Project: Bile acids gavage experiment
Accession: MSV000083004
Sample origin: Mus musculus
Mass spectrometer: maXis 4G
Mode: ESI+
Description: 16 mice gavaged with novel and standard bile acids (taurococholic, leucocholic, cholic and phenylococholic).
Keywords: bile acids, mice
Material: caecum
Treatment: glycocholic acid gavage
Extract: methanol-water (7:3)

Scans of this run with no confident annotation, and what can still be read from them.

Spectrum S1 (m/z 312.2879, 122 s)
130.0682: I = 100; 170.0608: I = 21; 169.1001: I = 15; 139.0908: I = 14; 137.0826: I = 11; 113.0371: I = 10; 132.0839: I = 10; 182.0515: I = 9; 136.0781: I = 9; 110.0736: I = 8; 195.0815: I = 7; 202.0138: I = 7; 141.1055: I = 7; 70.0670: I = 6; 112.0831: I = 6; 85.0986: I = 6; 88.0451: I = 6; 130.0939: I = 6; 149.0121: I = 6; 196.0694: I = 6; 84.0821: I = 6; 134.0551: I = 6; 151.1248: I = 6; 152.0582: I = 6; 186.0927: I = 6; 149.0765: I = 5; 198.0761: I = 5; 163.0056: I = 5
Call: Ion formula probably C19H38NO2+. Some main peaks are unassigned, so the spectrum may be mixed.

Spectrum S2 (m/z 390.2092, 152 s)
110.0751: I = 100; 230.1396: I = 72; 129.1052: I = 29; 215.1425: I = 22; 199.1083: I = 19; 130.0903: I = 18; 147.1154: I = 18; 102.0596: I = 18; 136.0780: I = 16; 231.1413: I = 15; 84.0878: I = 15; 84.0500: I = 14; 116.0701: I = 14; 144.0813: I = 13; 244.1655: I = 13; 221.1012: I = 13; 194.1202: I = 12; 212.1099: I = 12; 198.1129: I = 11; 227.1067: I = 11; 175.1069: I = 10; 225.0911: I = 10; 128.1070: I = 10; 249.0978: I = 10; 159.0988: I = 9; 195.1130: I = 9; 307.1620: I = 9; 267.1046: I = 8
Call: By mass alone: 144.0813 C10H10N+, 116.0701 C5H10NO2+. Formula: undetermined. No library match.

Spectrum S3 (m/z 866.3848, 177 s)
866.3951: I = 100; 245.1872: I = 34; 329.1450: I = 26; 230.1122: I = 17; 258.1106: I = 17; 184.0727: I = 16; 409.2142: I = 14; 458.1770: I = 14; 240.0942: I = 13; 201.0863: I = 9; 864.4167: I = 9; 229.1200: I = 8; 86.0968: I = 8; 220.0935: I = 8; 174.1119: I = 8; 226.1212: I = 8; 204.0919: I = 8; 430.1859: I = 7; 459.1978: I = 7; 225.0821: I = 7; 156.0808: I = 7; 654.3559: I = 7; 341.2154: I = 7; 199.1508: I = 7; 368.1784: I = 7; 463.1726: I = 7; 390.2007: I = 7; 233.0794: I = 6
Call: By mass alone: 156.0808 C11H10N+, 86.0968 C5H12N+. Formula: undetermined. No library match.

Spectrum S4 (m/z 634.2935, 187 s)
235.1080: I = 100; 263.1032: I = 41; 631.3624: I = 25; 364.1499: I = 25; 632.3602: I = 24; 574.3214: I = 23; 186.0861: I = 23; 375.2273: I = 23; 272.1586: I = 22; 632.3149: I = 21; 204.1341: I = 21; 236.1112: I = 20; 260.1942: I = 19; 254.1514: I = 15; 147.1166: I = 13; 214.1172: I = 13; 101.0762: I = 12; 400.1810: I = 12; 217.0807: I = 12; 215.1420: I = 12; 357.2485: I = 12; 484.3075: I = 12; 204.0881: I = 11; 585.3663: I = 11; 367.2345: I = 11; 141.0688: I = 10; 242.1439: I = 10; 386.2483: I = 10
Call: By mass alone: 147.1166 C11H15+. Formula: undetermined. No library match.

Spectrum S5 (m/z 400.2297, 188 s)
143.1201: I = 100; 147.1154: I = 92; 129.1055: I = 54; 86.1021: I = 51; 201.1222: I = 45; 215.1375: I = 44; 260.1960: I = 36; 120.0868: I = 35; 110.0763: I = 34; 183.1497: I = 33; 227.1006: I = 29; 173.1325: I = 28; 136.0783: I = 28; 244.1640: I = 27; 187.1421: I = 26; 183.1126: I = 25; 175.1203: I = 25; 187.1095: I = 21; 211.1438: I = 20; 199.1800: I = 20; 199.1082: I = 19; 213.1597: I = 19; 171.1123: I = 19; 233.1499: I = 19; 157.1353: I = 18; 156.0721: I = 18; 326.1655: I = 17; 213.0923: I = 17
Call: By mass alone: 173.1325 C13H17+. Formula: undetermined. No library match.

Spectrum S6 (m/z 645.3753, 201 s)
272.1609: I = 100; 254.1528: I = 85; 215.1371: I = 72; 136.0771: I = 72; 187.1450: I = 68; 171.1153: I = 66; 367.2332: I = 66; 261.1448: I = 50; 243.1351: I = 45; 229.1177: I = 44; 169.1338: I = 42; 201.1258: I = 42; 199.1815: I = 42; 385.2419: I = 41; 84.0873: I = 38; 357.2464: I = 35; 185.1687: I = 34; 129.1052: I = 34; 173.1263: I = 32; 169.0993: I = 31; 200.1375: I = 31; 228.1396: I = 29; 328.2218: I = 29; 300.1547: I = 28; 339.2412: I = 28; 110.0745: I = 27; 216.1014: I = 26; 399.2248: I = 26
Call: Ion C29H53N6O10+, likely [M+H]+ of C29H52N6O10; structure open. A better scan would help confirm this.
Peak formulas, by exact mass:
  169.1338: C9H17N2O+
  187.1450: C9H19N2O2+
  199.1815: C11H23N2O+
  201.1258: C12H15N3+•
  216.1014: C13H14NO2+
  228.1396: C15H18NO+
  229.1177: C10H17N2O4+
  272.1609: C12H22N3O4+
  328.2218: C14H28N6O3+•
  357.2464: C12H33N6O6+

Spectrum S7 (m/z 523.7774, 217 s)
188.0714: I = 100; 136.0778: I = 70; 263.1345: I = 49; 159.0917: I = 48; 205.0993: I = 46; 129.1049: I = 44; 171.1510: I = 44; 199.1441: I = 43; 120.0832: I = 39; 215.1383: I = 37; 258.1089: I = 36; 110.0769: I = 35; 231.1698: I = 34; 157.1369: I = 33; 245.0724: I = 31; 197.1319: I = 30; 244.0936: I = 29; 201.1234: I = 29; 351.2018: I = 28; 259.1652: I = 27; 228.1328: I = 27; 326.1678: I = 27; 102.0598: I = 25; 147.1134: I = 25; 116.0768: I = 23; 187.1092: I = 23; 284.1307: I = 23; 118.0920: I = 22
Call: By mass alone: 159.0917 C10H11N2+. Formula: undetermined. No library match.

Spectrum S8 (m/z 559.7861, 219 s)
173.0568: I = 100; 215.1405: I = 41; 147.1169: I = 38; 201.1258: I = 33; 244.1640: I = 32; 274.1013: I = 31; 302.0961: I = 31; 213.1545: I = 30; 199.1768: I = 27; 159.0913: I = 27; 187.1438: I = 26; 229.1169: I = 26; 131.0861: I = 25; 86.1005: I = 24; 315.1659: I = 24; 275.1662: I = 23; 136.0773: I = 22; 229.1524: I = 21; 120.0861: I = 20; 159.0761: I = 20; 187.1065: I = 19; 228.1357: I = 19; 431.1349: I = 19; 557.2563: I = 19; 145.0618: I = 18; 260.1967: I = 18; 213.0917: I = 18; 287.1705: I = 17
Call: By mass alone: 159.0913 C10H11N2+, 159.0761 C6H11N2O3+, 147.1169 C11H15+, 131.0861 C10H11+. Formula: undetermined. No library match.

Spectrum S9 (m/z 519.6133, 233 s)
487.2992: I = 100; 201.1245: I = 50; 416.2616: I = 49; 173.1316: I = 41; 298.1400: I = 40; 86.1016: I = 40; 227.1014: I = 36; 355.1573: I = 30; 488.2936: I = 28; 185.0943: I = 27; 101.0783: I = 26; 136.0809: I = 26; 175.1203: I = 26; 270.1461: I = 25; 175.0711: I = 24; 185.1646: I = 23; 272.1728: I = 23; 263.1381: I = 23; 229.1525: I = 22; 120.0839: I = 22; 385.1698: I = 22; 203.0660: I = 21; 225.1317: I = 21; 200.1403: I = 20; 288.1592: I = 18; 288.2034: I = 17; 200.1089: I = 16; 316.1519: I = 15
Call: Formula: undetermined. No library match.

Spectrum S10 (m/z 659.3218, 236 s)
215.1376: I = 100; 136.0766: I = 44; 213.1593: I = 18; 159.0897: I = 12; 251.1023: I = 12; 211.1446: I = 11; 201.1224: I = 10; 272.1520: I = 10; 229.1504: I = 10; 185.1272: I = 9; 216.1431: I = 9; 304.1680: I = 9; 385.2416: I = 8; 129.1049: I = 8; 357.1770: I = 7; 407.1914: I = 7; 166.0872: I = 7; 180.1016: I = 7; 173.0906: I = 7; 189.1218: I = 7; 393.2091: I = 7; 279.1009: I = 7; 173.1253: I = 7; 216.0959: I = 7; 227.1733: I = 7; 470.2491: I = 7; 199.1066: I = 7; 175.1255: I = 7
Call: By mass alone: 166.0872 C9H12NO2+, 136.0766 C8H10NO+. Formula: undetermined. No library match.

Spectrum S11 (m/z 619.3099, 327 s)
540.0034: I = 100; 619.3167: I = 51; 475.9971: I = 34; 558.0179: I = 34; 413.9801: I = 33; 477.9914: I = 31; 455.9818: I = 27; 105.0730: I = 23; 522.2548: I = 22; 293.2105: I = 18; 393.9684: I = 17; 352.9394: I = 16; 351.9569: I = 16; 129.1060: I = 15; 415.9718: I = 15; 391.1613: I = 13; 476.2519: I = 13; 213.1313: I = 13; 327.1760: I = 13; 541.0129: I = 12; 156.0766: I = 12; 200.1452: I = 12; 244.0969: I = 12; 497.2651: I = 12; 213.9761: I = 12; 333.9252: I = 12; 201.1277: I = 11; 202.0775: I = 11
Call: By mass alone: 156.0766 C6H10N3O2+. Formula: undetermined. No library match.

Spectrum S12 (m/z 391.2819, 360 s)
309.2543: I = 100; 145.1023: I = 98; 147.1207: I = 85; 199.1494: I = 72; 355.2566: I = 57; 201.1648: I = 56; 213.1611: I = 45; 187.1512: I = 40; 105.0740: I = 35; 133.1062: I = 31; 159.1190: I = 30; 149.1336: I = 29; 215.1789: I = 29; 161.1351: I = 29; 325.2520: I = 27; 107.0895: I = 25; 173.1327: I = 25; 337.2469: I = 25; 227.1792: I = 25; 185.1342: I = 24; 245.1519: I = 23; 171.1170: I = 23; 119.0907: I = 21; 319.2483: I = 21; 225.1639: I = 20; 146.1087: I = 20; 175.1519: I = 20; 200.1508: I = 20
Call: Ion formula C24H39O4+; adduct and structure open. A better scan would help confirm this. Some main peaks are unassigned, so the spectrum may be mixed.

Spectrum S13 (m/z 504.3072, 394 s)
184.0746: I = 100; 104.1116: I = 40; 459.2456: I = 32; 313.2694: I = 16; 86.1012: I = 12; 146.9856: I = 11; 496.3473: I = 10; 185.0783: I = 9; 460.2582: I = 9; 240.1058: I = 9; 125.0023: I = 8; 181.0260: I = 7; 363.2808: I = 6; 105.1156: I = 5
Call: Ion formula probably C25H47NO7P+.

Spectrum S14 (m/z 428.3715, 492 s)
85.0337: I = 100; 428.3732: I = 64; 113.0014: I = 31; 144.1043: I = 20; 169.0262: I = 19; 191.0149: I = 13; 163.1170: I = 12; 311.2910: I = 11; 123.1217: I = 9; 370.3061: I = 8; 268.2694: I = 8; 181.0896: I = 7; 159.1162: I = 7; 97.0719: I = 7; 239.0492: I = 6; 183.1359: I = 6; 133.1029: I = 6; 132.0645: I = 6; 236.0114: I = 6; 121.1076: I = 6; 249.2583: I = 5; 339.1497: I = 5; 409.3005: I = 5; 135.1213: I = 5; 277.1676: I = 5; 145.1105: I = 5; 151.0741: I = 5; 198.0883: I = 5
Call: Ion formula probably C25H50NO4+. Some main peaks are unassigned, so the spectrum may be mixed.

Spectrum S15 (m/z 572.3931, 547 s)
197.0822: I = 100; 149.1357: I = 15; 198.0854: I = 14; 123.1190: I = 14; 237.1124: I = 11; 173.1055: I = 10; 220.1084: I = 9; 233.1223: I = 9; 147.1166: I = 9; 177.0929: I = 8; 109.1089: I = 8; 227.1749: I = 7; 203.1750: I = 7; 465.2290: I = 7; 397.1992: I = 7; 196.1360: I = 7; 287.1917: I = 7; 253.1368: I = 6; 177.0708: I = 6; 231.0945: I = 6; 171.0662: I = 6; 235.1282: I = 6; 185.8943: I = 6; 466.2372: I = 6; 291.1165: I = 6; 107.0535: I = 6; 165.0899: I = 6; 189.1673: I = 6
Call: Ion formula probably C34H54NO6+.
Peak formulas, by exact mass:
  147.1166: C11H15+
  171.0662: C8H11O4+
  177.0708: C14H9+
  197.0822: C10H13O4+
  237.1124: C13H17O4+
  291.1165: C23H15+

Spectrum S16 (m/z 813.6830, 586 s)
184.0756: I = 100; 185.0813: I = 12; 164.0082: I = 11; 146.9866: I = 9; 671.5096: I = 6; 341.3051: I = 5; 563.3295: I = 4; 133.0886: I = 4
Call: Ion formula probably C47H94N2O6P+. Likely class: Sphingolipids.
Peak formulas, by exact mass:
  184.0756: C12H10NO+
  341.3051: C21H41O3+

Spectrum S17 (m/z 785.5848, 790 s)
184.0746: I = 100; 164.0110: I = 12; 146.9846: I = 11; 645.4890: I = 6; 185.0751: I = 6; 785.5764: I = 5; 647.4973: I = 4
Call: Ion formula probably C44H83NO8P+. The selected precursor is its M+1 isotope peak.
